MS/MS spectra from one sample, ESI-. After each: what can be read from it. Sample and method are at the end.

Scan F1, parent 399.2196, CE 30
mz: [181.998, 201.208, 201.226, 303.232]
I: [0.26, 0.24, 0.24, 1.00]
ion: [null, null, null, "C20H31O2-"]
Assignment: Tentative composition C21H35O5S-. tR 111 s.

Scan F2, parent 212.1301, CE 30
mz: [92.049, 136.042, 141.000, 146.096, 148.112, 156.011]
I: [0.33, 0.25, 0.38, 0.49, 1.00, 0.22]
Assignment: No confident formula. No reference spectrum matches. The spectrum may be mixed. tR 111 s.

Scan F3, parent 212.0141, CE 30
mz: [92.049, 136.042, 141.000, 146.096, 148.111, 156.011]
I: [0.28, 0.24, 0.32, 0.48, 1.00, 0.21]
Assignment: No confident formula. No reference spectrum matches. The spectrum may be mixed. tR 111 s.

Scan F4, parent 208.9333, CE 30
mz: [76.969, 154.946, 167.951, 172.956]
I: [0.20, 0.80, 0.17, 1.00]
ion: [null, null, null, "C7H3Cl2O-"]
Assignment: The ion is C7H4Cl3O-. A better scan would help confirm this. tR 111 s.

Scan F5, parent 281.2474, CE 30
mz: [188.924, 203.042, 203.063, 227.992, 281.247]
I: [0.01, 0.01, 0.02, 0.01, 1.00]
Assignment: Tentative composition C18H33O2-. tR 111 s.

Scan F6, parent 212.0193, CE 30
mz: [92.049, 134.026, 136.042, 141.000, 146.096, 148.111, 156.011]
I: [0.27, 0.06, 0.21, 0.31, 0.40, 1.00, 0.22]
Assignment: No confident formula. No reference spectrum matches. The spectrum may be mixed. tR 111 s.

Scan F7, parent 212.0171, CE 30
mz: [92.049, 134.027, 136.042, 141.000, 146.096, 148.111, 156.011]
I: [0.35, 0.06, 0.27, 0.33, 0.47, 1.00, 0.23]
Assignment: No confident formula. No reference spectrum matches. The spectrum may be mixed. tR 111 s.

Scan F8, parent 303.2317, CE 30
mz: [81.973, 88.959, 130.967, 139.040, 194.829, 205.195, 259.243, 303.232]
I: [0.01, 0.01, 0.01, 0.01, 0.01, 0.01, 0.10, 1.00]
ion: [null, null, null, null, null, "C15H25-", "C19H31-", "C20H31O2- precursor"]
Assignment: C20H31O2-; most likely C20H32O2 as [M-H]-. No structure assigned. tR 112 s.

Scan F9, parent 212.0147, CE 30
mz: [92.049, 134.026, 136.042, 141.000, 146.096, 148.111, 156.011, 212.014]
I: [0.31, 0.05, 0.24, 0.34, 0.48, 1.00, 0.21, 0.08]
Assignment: No confident formula. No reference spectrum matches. The spectrum may be mixed. tR 112 s.

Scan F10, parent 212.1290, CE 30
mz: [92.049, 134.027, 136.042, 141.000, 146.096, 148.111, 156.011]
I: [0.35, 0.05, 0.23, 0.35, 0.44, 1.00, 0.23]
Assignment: No confident formula. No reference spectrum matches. The spectrum may be mixed. tR 113 s.

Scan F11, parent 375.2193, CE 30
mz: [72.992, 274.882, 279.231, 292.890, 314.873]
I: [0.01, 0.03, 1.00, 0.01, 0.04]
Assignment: Tentative formulas, best first: C19H35O5S- (score 0.10, explains 63%). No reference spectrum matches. tR 113 s.

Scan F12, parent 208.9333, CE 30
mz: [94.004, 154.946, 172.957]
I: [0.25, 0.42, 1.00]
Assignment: The ion is C7H4Cl3O-. A better scan would help confirm this. tR 114 s.

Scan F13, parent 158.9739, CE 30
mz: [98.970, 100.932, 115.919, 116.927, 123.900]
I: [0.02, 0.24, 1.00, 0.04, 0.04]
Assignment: Likely inorganic or metal-containing ion. tR 114 s.

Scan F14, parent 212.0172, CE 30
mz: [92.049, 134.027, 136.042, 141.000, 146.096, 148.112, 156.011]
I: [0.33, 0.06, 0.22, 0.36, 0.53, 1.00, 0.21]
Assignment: No confident formula. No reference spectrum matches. The spectrum may be mixed. tR 116 s.

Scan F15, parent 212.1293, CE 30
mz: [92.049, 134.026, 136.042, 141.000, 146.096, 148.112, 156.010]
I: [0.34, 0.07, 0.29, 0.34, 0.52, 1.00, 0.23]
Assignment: No confident formula. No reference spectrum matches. The spectrum may be mixed. tR 116 s.

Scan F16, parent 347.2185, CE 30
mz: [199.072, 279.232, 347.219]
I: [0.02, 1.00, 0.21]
ion: [null, "C18H31O2-", "C19H32NaO4- precursor"]
Assignment: Tentative composition C19H32NaO4-. This ion alone may not settle the call. tR 117 s.

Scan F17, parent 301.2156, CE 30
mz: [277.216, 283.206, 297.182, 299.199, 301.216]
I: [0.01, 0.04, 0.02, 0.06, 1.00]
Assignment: Tentative composition C20H29O2-. A better scan would help confirm this. tR 117 s.

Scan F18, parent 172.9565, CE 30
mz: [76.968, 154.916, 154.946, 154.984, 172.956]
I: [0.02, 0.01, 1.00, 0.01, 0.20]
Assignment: Tentative composition C7H3Cl2O-. May be an in-source fragment. tR 117 s.

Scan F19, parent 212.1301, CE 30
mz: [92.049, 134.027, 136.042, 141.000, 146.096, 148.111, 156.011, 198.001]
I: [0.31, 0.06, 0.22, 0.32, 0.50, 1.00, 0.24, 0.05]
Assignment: No confident formula. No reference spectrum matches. The spectrum may be mixed. tR 118 s.

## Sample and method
Species: Homo sapiens
Instrument: Thermo Q Exactive Plus Orbitrap
This injection: time: time point 15; method: CSH, negative mode; material: jejunum lumen supernatant; factor: Time point 15
Study: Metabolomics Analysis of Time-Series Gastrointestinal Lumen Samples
